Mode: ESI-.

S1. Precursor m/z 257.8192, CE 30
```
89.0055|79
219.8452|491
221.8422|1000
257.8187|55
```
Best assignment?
Reads as inorganic or metal-containing ion. A better scan would help confirm this. (p = 0.78). Observed at 72 s.

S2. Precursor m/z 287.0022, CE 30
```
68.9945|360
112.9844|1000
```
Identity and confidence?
Tentatively Dehydroascorbic acid, O=C1OC(C(O)CO)C(=O)C1=O (C6H6O6, [M+CF3COO]-). Another ion of the same compound would help confirm this. (p = 0.66). Observed at 77 s.
Peaks:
- 68.9945 CF3-
- 112.9844 C2F3O2-

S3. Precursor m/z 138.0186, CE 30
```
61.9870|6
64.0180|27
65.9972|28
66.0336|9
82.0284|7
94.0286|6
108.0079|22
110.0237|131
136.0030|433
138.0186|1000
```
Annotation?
C6H4NO3-; most likely C6H5NO3 as [M-H]-. No structure assigned. Observed at 71 s.

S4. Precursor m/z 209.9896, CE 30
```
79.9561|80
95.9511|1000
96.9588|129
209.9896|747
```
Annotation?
Tentative composition C5H8NO4S2-. (p = 0.72). Observed at 80 s.
Peaks:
- 96.9588 HO4S-
- 209.9896 C5H8NO4S2- (precursor)

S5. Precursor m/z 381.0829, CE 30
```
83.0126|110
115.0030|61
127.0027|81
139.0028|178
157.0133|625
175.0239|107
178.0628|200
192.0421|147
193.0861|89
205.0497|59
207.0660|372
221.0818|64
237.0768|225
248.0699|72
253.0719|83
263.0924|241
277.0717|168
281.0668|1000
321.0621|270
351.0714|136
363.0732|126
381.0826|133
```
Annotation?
Ion formula C17H17O10-; adduct and structure open. Observed at 81 s.

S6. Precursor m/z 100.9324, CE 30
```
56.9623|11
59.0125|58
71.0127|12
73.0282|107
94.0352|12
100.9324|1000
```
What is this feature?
Unassigned. Observed at 68 s.

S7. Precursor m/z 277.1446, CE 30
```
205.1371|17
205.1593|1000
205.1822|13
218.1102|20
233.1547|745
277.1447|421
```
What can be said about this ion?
Tentative composition C16H21O4-. A better scan would help confirm this. (p = 0.81). Observed at 70 s.
Chance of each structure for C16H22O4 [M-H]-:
- 2-(3,5-dibutyl-4-hydroxyphenyl)-2-oxoacetic acid, CCCCc1cc(C(=O)C(=O)O)cc(CCCC)c1O 7%
- CC1C=CC2C3CCCCC3COC(=O)C2C1C(=O)O 3%
- none of these 90%
Peaks:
- 205.1593 C14H21O-
- 277.1447 C16H21O4- (precursor)

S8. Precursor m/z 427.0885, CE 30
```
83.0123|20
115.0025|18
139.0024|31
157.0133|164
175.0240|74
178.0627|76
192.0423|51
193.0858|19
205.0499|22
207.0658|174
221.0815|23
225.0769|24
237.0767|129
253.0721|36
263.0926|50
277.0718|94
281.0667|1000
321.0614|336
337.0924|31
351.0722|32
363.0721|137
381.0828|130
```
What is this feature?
Ion formula C18H19O12-; adduct and structure open. Another ion of the same compound would help confirm this. Observed at 80 s.

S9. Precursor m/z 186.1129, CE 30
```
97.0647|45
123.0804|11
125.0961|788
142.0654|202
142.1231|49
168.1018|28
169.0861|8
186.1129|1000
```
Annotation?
[M-H]- of C9H17NO3; a weak lead is 9-amino-9-oxononanoic acid, NC(=O)CCCCCCCC(=O)O or something close to it. (p = 0.51). Observed at 83 s.
Chance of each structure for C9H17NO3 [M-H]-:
- 9-amino-9-oxononanoic acid, NC(=O)CCCCCCCC(=O)O 36%
- 8-amino-2-methyl-8-oxooctanoic acid, CC(CCCCCC(N)=O)C(=O)O 4%
- none of these 60%
Peaks:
- 97.0647 C6H9O-
- 125.0961 C8H13O-
- 142.1231 C8H16NO-
- 186.1129 C9H16NO3- (precursor)

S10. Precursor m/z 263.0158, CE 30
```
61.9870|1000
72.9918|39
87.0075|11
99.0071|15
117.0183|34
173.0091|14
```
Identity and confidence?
Reads as inorganic or metal-containing ion. A better scan would help confirm this. (p = 0.78). Observed at 69 s.

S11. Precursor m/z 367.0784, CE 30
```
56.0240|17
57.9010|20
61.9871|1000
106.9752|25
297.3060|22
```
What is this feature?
Reads as inorganic or metal-containing ion. (p = 0.65). Observed at 83 s.

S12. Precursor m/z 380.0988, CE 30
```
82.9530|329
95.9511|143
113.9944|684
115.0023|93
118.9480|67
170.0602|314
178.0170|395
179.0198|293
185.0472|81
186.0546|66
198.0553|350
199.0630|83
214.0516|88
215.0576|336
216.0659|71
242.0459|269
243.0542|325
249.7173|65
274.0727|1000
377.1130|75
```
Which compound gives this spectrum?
Ion formula C17H18NO9-; adduct and structure open. Another ion of the same compound would help confirm this. Observed at 82 s.

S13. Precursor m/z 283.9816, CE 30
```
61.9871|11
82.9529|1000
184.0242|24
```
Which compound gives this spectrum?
Reads as inorganic or metal-containing ion. A better scan would help confirm this. (p = 0.78). Observed at 82 s.

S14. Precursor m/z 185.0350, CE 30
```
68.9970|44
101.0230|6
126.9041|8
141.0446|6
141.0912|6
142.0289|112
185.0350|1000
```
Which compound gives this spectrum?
C10H5N2O2-; most likely C10H6N2O2 as [M-H]-. No structure assigned. A better scan would help confirm this. (p = 0.91). Observed at 77 s.
Peaks:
- 68.9970 C3HO2-
- 141.0446 C9H5N2-
- 185.0350 C10H5N2O2- (precursor)

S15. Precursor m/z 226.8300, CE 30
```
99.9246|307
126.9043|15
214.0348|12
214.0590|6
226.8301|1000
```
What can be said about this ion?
Reads as inorganic or metal-containing ion. A better scan would help confirm this. (p = 0.78). Observed at 75 s.

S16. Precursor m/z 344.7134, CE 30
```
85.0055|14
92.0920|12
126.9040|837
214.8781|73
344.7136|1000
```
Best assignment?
Reads as inorganic or metal-containing ion. (p = 0.65). Observed at 75 s.

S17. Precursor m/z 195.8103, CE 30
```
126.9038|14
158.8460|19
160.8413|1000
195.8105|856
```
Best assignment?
Reads as inorganic or metal-containing ion. A better scan would help confirm this. (p = 0.78). Observed at 71 s.

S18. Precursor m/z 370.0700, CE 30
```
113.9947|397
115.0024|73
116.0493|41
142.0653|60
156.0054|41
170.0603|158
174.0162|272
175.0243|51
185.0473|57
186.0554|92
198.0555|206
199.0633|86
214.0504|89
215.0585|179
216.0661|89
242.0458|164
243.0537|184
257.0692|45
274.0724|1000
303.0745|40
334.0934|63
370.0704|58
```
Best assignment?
Ion formula C16H17ClNO7-; adduct and structure open. Another ion of the same compound would help confirm this. Observed at 81 s.

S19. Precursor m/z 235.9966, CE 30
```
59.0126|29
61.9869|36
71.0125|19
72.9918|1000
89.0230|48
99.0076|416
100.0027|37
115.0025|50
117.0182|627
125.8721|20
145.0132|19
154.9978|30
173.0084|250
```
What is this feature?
Tentative composition C7H7ClNO6-. (p = 0.66). Observed at 70 s.
Peaks:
- 72.9918 C2HO3-
- 89.0230 C3H5O3-
- 99.0076 C4H3O3-
- 115.0025 C4H3O4-
- 117.0182 C4H5O4-
- 173.0084 C6H5O6-

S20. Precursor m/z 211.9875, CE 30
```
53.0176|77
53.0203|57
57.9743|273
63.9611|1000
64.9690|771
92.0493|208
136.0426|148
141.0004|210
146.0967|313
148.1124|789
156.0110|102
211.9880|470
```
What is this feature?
Tentative composition C5H8NO4S2-. What was isolated is the M+2 isotope of that ion. (p = 0.63). Observed at 83 s.

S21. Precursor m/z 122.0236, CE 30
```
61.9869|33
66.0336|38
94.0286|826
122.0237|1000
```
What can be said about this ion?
C6H4NO2-; most likely C6H5NO2 as [M-H]-. No structure assigned. (p = 0.88). Observed at 71 s.
Peaks:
- 66.0336 C4H4N-
- 94.0286 C5H4NO-
- 122.0237 C6H4NO2- (precursor)

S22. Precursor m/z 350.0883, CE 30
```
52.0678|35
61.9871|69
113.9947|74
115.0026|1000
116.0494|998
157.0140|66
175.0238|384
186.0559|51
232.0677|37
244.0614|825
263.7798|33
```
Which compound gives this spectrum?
Tentative composition C16H16NO8-. (p = 0.82). Observed at 83 s.
Peaks:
- 115.0026 C4H3O4-
- 116.0494 C8H6N-
- 157.0140 C6H5O5-
- 175.0238 C6H7O6-

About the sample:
Sample origin: Arabidopsis thaliana
MS platform: Thermo Q Exactive HF hybrid Orbitrap
Method: HILIC amide, negative mode
Material: plant tissue
Project: Arabidopsis Nit1 knockout metabolomics
